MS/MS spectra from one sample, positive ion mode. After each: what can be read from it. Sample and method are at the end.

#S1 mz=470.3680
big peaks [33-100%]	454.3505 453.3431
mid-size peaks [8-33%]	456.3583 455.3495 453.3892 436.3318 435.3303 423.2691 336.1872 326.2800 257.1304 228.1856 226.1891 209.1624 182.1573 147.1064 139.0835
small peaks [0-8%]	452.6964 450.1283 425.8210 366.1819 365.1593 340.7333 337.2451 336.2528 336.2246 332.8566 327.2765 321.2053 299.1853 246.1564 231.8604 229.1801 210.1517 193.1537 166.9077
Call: Losses from the precursor: NH3 to 453.3431, H2O + NH3 to 435.3303. No confident formula. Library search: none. Eluted at 3.0 min.

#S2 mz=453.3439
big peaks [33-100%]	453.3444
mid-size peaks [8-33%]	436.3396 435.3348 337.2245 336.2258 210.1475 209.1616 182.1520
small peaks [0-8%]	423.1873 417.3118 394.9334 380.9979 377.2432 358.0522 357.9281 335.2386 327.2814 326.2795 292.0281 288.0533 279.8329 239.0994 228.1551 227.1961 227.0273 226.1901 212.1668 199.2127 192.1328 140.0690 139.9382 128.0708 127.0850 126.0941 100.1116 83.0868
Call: Losses from the precursor: H2O to 435.3348. Small ions: 100.1116 C6H14N+, 83.0868 C6H11+. Candidate ion formulas, none certain: C24H45N4O4+ (score 0.34, explains 66%). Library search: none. Eluted at 3.0 min.

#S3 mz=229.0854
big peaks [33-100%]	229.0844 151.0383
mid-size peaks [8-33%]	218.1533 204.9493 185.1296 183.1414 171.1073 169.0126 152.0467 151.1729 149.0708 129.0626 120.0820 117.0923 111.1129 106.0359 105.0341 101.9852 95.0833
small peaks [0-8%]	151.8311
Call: Losses from the precursor: C6H6 to 151.0383. Small ions: 117.0923 C6H13O2+. Candidate ion formulas, none certain: C14H13O3+ (score 0.30, explains 28%). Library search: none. Eluted at 3.3 min.

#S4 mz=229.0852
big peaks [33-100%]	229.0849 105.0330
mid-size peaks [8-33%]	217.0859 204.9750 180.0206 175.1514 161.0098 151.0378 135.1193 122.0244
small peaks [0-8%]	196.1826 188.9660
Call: Tentative composition C14H13O3+. Eluted at 3.4 min.

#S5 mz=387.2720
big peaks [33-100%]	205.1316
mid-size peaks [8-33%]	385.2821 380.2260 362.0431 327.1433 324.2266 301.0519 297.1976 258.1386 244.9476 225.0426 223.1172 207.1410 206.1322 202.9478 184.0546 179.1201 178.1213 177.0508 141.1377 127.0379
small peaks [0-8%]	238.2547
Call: Composition C20H36N4NaO2+; not identified further. A better scan would help confirm this. Eluted at 3.4 min.

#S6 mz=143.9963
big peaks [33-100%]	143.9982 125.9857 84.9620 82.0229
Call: Likely inorganic or metal-containing ion. A better scan would help confirm this. Eluted at 3.0 min.

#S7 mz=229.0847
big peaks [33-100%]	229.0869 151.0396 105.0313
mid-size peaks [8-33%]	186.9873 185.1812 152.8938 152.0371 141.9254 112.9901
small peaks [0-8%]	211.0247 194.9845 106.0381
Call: Tentative composition C14H13O3+. A better scan would help confirm this. Eluted at 3.8 min.

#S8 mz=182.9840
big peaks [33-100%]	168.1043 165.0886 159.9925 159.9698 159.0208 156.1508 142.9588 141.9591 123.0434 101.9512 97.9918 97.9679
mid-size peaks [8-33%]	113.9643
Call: Likely inorganic or metal-containing ion. A better scan would help confirm this. Eluted at 2.9 min.

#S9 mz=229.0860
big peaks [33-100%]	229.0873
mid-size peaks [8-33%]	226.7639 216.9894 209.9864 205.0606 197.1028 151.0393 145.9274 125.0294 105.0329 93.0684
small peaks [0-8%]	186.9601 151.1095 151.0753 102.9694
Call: C14H13O3+; most likely C14H12O3 as [M+H]+. No structure assigned. Eluted at 3.3 min.

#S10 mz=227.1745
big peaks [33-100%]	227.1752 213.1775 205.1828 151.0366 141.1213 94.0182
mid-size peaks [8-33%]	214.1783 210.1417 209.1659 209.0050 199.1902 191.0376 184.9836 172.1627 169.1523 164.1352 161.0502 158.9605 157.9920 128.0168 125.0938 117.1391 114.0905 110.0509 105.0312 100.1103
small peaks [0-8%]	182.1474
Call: Tentative composition C12H23N2O2+. The call may need more than this one scan. Some main peaks are unassigned, so the spectrum may be mixed. Eluted at 2.9 min.

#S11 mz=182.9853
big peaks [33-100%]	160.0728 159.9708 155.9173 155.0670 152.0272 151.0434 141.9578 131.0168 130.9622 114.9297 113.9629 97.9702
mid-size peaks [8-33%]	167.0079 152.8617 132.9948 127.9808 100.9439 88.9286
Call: Likely inorganic or metal-containing ion. A better scan would help confirm this. Eluted at 3.0 min.

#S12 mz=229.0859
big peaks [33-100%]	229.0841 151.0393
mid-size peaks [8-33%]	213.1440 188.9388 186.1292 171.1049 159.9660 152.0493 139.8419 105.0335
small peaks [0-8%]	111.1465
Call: C14H13O3+; most likely C14H12O3 as [M+H]+. No structure assigned. Eluted at 3.5 min.

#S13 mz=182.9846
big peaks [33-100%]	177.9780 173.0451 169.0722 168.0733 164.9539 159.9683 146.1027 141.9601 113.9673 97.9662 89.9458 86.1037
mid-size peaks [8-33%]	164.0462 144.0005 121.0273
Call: Likely inorganic or metal-containing ion. A better scan would help confirm this. Eluted at 3.1 min.

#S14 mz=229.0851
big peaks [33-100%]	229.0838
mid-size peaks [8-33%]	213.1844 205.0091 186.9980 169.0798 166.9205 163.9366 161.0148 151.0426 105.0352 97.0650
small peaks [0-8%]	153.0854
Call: Composition C14H13O3+; not identified further. A better scan would help confirm this. Some main peaks are unassigned, so the spectrum may be mixed. Eluted at 3.5 min.

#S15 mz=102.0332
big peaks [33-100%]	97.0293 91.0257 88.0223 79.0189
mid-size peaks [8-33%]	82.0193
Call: No confident formula. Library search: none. Eluted at 2.9 min.

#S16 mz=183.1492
big peaks [33-100%]	183.1484 [C10H19N2O+ precursor] 156.1377 [C9H18NO+ (loss of HCN)]
mid-size peaks [8-33%]	159.9671 159.9470 157.1423 143.9622 118.9432 117.0257 100.0888 85.1030
small peaks [0-8%]	180.0232 160.9770 160.0741 158.1844 156.9541 156.8570 153.1076 151.0653 148.1644 141.9584 141.0484 137.9626 121.8794 97.9682 85.0682 81.9202
Call: C10H19N2O+; most likely C10H18N2O as [M+H]+. No structure assigned. A better scan would help confirm this. Eluted at 3.3 min.

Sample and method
Organism listed for the study: Homo sapiens
Acquired on: maXis
Preparation in this study: Products extracted in 50:50 ethanol/water, dried, resuspended with internal standards (fluconazole, amitriptyline); UPLC C18 column, maXis Q-TOF, positive ESI, data-dependent MS/MS, m/z 80-2000.
Material: personal beauty product
Method: UPLC-Q-TOF maXis positive mode
Dataset: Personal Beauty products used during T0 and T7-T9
